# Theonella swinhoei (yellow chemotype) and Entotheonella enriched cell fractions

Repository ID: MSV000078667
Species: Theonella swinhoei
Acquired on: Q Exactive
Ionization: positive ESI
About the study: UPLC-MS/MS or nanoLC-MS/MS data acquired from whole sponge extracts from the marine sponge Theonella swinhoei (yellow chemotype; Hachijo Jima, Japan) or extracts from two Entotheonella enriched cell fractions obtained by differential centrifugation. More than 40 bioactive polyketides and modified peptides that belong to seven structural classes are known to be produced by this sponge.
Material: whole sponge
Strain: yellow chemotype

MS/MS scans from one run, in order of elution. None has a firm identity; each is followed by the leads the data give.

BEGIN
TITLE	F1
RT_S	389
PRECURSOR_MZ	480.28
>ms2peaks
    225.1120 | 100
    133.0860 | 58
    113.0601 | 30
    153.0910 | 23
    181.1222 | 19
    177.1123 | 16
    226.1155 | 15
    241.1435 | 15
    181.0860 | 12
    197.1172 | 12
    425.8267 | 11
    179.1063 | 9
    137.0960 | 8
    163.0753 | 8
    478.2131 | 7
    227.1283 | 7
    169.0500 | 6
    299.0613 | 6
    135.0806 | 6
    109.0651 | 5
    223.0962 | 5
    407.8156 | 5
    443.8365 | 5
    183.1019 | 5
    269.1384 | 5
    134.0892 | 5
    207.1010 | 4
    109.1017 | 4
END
Fragments with one fitting formula: 113.0601 C6H9O2+, 109.0651 C7H9O+. Formula: undetermined. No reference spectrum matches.

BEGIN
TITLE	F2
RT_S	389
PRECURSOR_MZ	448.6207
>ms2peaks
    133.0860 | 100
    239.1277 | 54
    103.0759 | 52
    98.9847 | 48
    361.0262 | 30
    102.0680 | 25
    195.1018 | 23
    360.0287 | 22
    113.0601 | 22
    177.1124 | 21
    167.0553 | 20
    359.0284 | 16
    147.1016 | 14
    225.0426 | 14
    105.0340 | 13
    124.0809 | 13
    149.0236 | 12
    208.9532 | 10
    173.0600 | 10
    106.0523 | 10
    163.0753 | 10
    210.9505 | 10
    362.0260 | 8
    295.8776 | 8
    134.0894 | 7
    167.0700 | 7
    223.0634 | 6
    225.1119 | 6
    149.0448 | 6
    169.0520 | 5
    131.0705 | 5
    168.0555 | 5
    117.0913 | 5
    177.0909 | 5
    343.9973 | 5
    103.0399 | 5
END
Fragments with one fitting formula: 169.0520 C9H5N4+, 131.0705 C6H11O3+, 117.0913 C6H13O2+, 113.0601 C6H9O2+, 103.0759 C5H11O2+. Formula: undetermined. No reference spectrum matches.

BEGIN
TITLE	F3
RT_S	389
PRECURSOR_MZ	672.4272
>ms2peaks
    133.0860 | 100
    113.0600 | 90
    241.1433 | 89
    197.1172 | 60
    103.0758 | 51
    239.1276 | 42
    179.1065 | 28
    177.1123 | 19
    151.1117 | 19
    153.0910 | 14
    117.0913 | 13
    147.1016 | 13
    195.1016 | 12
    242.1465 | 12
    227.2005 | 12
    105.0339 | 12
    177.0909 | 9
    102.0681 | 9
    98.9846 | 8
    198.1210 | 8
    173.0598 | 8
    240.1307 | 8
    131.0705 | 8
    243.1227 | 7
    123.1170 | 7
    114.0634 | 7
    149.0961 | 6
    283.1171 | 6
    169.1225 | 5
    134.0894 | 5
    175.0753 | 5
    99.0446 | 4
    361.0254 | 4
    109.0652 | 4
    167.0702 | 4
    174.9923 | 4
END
Fragments with one fitting formula: 131.0705 C6H11O3+, 123.1170 C9H15+, 117.0913 C6H13O2+, 113.0600 C6H9O2+, 103.0758 C5H11O2+. Formula: undetermined. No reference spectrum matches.

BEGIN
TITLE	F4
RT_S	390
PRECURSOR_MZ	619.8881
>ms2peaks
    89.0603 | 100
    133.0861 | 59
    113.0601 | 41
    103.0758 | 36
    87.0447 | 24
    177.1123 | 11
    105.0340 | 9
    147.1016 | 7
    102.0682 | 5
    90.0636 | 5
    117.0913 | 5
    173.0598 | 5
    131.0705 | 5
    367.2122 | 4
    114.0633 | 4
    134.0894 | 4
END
Fragments with one fitting formula: 113.0601 C6H9O2+, 103.0758 C5H11O2+, 89.0603 C4H9O2+, 87.0447 C4H7O2+. Formula: undetermined. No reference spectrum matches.

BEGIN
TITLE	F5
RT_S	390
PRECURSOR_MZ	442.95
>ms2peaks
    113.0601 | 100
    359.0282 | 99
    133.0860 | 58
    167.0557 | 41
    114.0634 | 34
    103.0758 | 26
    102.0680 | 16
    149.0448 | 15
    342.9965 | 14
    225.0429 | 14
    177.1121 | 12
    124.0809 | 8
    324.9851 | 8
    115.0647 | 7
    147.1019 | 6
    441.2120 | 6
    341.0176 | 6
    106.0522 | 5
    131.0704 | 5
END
Fragments with one fitting formula: 147.1019 C7H15O3+, 113.0601 C6H9O2+, 103.0758 C5H11O2+. Formula: undetermined. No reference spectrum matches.

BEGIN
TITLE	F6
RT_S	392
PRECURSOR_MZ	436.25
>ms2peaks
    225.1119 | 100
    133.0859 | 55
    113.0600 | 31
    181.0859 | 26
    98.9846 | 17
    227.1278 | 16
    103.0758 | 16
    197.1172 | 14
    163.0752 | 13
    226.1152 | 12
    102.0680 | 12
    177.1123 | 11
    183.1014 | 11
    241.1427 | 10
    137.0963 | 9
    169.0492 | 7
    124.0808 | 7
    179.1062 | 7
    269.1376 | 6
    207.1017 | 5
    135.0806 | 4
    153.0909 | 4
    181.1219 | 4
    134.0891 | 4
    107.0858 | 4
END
Fragments with one fitting formula: 137.0963 C9H13O+, 113.0600 C6H9O2+, 103.0758 C5H11O2+. Formula: undetermined. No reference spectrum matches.

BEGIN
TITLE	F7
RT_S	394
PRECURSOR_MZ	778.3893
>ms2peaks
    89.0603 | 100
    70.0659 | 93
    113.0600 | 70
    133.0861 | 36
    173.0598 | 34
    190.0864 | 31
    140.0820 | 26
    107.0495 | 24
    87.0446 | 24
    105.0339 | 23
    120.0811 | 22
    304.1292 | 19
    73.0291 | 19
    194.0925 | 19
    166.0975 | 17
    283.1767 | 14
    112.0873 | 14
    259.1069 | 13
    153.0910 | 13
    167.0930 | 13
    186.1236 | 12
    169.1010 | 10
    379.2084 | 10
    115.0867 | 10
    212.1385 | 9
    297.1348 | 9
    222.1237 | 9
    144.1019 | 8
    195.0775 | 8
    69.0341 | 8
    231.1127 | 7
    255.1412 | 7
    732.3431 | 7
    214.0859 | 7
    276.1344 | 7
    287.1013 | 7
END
Fragments with one fitting formula: 120.0811 C8H10N+, 115.0867 C5H11N2O+, 113.0600 C6H9O2+, 112.0873 C5H10N3+, 107.0495 C7H7O+, 89.0603 C4H9O2+, 87.0446 C4H7O2+, 73.0291 C3H5O2+, 70.0659 C4H8N+, 69.0341 C4H5O+. Formula: undetermined. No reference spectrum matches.

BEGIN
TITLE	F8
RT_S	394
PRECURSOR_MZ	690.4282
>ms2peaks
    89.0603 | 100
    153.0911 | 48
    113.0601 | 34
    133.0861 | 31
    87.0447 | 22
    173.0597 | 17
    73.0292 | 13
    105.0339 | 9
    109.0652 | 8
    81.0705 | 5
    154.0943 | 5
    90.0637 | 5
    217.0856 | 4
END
Fragments with one fitting formula: 113.0601 C6H9O2+, 109.0652 C7H9O+, 89.0603 C4H9O2+, 87.0447 C4H7O2+, 73.0292 C3H5O2+. Formula: undetermined. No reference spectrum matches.

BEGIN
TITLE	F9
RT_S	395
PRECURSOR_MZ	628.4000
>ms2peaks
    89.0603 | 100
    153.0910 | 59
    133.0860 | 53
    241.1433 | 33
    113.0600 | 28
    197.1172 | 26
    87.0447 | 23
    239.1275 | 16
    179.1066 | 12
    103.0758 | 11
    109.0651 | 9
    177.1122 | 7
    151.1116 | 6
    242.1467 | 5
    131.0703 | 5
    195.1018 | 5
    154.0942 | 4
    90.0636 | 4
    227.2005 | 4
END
Fragments with one fitting formula: 113.0600 C6H9O2+, 109.0651 C7H9O+, 103.0758 C5H11O2+, 89.0603 C4H9O2+, 87.0447 C4H7O2+. Formula: undetermined. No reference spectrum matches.

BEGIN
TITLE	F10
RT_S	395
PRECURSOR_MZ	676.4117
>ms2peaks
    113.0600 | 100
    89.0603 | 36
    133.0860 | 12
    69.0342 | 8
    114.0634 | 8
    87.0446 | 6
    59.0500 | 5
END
Fragments with one fitting formula: 113.0600 C6H9O2+, 89.0603 C4H9O2+, 87.0446 C4H7O2+, 69.0342 C4H5O+. Formula: undetermined. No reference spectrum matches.

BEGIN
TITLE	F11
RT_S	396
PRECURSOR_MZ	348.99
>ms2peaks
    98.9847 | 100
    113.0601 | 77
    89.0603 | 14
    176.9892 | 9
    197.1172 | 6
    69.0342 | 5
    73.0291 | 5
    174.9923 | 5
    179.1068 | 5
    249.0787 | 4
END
Fragments with one fitting formula: 113.0601 C6H9O2+, 89.0603 C4H9O2+, 73.0291 C3H5O2+, 69.0342 C4H5O+. Formula: undetermined. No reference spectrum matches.

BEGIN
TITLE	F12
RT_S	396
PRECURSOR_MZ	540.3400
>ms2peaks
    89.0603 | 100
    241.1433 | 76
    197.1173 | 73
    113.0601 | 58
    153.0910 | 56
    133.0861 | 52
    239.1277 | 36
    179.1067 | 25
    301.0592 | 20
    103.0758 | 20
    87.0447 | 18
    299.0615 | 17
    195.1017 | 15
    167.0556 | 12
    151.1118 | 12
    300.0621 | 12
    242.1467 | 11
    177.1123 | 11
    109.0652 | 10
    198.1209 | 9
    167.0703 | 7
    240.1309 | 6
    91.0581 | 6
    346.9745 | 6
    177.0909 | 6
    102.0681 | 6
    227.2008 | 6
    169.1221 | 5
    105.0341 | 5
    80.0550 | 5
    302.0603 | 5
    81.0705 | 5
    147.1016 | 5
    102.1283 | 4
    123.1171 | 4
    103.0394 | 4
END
Fragments with one fitting formula: 113.0601 C6H9O2+, 109.0652 C7H9O+, 103.0758 C5H11O2+, 89.0603 C4H9O2+, 87.0447 C4H7O2+. Formula: undetermined. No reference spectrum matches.

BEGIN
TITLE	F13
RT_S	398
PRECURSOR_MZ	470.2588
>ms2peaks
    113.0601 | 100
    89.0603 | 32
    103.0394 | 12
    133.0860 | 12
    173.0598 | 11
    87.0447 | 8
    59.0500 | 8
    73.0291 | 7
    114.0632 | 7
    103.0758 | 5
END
Fragments with one fitting formula: 113.0601 C6H9O2+, 103.0758 C5H11O2+, 103.0394 C4H7O3+, 89.0603 C4H9O2+, 87.0447 C4H7O2+, 73.0291 C3H5O2+, 59.0500 C3H7O+. Formula: undetermined. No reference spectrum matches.

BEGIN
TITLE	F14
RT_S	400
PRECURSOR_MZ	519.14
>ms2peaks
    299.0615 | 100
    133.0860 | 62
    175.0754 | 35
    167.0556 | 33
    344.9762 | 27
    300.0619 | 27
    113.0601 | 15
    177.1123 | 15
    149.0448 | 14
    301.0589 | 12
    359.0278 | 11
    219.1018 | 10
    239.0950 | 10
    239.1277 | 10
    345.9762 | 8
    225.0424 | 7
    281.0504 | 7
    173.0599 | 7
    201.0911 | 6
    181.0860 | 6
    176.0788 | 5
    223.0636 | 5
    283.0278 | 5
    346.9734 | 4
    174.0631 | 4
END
Reads as metal adduct ion. A better scan would help confirm this.

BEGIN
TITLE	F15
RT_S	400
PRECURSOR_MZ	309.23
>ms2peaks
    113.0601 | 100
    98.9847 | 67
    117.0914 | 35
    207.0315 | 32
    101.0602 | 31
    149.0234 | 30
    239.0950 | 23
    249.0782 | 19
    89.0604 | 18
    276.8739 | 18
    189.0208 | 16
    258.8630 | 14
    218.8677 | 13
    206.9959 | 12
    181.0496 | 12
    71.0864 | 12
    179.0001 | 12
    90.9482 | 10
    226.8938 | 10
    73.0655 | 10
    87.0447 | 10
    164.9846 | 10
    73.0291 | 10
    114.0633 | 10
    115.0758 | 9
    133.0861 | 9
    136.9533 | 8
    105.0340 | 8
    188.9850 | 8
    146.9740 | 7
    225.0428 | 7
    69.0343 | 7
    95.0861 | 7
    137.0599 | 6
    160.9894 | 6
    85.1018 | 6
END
Fragments with one fitting formula: 117.0914 C6H13O2+, 101.0602 C5H9O2+, 95.0861 C7H11+, 89.0604 C4H9O2+, 87.0447 C4H7O2+, 85.1018 C6H13+, 73.0655 C4H9O+, 73.0291 C3H5O2+, 71.0864 C5H11+, 69.0343 C4H5O+. Formula: undetermined. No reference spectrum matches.

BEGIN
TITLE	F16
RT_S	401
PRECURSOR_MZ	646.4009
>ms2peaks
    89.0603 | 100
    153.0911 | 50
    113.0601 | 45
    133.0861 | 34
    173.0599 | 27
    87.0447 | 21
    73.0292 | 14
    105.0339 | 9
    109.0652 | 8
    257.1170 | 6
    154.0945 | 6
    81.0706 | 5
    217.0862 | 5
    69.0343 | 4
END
Fragments with one fitting formula: 113.0601 C6H9O2+, 109.0652 C7H9O+, 89.0603 C4H9O2+, 87.0447 C4H7O2+, 73.0292 C3H5O2+. Formula: undetermined. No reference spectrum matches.
